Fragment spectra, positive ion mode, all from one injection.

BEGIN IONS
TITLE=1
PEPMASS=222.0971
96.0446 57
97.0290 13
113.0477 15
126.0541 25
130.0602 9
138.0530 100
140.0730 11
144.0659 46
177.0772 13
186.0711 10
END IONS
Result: Composition C8H16NO6+; not identified further. Likely class: Organooxygen compounds. Confidence 1.00. Observed at 0.3 min.
Annotated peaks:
144.0659 C6H10NO3+ (C2H6O3 lost)
126.0541 C6H8NO2+ (C2H8O4 lost)
97.0290 C5H5O2+
96.0446 C5H6NO+

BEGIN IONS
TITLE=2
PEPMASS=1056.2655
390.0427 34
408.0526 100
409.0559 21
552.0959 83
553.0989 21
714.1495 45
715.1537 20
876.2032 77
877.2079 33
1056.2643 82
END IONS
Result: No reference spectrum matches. No confident formula. Mass differences fit C6H12O6 to 876.2032. Observed at 3.3 min.

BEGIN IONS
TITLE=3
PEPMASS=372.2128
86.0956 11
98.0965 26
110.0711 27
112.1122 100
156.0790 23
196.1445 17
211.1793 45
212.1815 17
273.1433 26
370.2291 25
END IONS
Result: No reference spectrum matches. Tentative formulas, best first: C17H30N3O6+, score 0.35. Low-mass fragments fit 112.1122 C7H14N+, 110.0711 C5H8N3+, 98.0965 C6H12N+, 86.0956 C5H12N+. Commonly read as 110.0711 (histidine immonium), though other structures fit. Observed at 2.8 min.

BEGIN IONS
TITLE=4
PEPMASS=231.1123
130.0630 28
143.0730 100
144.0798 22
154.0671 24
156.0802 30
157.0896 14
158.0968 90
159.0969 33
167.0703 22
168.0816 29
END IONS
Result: [M+H]+ of C13H14N2O2, probably Tetrahydroharman-3-carboxylic acid, CC1NC(C(=O)O)Cc2c1[nH]c1ccccc21. Likely class: Harmala alkaloids. A better scan would help confirm this. Confidence 0.80. Observed at 2.2 min.
Annotated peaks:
158.0968 C11H12N+ (C2H3NO2 lost)
156.0802 C11H10N+ (C2H5NO2 lost)
144.0798 C10H10N+ (C3H5NO2 lost)
143.0730 C10H9N+•
Ranked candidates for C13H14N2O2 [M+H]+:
Tetrahydroharman-3-carboxylic acid, CC1NC(C(=O)O)Cc2c1[nH]c1ccccc21 (80%)
other (20%)

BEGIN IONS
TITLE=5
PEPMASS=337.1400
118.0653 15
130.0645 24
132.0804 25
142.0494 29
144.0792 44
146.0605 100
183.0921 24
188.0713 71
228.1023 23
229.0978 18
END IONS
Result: Likely formula C16H20N2O6 ([M+H]+, ion C16H21N2O6+). A better scan would help confirm this. Confidence 0.73. Observed at 0.9 min.
Annotated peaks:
183.0921 C12H11N2+
146.0605 C9H8NO+
142.0494 C6H8NO3+
132.0804 C9H10N+
130.0645 C9H8N+
118.0653 C8H8N+
Ranked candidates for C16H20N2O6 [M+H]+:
NC(Cc1cn(C2OCC(O)C(O)C2O)c2ccccc12)C(=O)O (12%)
NC(Cc1c(C2OCC(O)C(O)C2O)[nH]c2ccccc12)C(=O)O (3%)
other (85%)

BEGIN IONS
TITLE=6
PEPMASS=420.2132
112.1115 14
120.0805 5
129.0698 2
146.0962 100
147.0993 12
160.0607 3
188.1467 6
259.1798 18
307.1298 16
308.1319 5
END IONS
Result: Ion formula probably C21H30N3O6+. Confidence 0.52. Observed at 3.5 min.
Annotated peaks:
307.1298 C18H17N3O2+•
259.1798 C16H23N2O+
146.0962 C10H12N+
120.0805 C8H10N+
112.1115 C7H14N+

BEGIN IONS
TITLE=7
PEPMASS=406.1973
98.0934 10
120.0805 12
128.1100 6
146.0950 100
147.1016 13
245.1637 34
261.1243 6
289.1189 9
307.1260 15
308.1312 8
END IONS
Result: Likely formula C20H27N3O6 ([M+H]+, ion C20H28N3O6+). Observed at 3.2 min.

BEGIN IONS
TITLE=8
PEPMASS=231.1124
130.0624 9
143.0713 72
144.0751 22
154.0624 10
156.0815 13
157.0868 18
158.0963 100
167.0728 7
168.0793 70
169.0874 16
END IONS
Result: Composition C13H15N2O2+; not identified further. A better scan would help confirm this. Observed at 1.6 min.

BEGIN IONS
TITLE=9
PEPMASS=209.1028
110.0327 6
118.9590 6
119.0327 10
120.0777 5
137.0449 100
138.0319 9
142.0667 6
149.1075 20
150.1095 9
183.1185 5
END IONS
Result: Likely formula C9H12N4O2 ([M+H]+, ion C9H13N4O2+). Likely class: Imidazopyrimidines. A better scan would help confirm this. Confidence 0.87. Observed at 0.6 min.
Annotated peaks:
137.0449 C5H5N4O+ (C4H8O lost)

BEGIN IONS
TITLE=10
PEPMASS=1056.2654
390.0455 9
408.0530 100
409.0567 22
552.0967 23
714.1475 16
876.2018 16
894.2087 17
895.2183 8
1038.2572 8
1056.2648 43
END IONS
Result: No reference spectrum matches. No confident formula. Mass differences fit C6H10O5 to 894.2087, C6H12O6 to 876.2018. Observed at 3.2 min.

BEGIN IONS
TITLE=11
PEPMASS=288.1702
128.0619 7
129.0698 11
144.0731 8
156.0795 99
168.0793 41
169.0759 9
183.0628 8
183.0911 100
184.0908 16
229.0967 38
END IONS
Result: Likely formula C16H21N3O2 ([M+H]+, ion C16H22N3O2+). A better scan would help confirm this. Confidence 0.79. Observed at 2.6 min.
Annotated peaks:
229.0967 C13H13N2O2+ (C3H9N lost)
183.0911 C12H11N2+
169.0759 C11H9N2+
156.0795 C11H10N+
129.0698 C10H9+
Ranked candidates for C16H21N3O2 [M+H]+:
Zolmitriptan, CN(C)CCc1c[nH]c2ccc(CC3COC(=O)N3)cc12 (20%)
other (80%)

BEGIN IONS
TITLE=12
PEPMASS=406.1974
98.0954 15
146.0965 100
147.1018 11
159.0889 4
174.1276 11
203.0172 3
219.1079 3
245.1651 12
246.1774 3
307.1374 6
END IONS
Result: Ion formula probably C20H28N3O6+. Confidence 0.62. Observed at 3.1 min.
Annotated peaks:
245.1651 C15H21N2O+
174.1276 C12H16N+
146.0965 C10H12N+
98.0954 C6H12N+

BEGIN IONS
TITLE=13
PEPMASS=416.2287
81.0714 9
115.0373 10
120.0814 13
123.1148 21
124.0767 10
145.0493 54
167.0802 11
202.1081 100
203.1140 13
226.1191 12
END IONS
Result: Ion formula probably C21H30N5O4+. A better scan would help confirm this. Confidence 0.74. Observed at 2.9 min.
Annotated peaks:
226.1191 C12H18O4+•
202.1081 C10H12N5+
145.0493 C6H9O4+
120.0814 C8H10N+
Ranked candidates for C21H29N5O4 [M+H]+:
CC(C)CC(NC(=O)C(Cc1ccccc1)NC(=O)C(N)Cc1cnc[nH]1)C(=O)O (10%)
CCC(C)C(NC(=O)C(Cc1ccccc1)NC(=O)C(N)Cc1cnc[nH]1)C(=O)O (8%)
CC(C)CC(NC(=O)C(Cc1cnc[nH]1)NC(=O)C(N)Cc1ccccc1)C(=O)O (7%)
CCC(C)C(NC(=O)C(Cc1cnc[nH]1)NC(=O)C(N)Cc1ccccc1)C(=O)O (4%)
other (71%)

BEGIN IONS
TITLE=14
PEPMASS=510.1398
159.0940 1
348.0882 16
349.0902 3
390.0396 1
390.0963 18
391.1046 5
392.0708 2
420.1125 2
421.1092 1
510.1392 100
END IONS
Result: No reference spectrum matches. No confident formula. Observed at 3.3 min.

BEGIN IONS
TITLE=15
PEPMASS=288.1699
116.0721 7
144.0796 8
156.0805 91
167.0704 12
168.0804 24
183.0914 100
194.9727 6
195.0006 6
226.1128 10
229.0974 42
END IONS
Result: Likely formula C16H21N3O2 ([M+H]+, ion C16H22N3O2+). A better scan would help confirm this. Confidence 0.79. Observed at 2.0 min.
Annotated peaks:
229.0974 C13H13N2O2+ (C3H9N lost)
183.0914 C12H11N2+
168.0804 C12H10N+
156.0805 C11H10N+
144.0796 C10H10N+

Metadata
Organism or sample type: Mus musculus
Instrument: impact
This injection: extract: methanol-water (1:1); material: caecum tissue; health: healthy; method: C18 RP-UHPLC, Bruker Maxis Impact, positive ESI
Data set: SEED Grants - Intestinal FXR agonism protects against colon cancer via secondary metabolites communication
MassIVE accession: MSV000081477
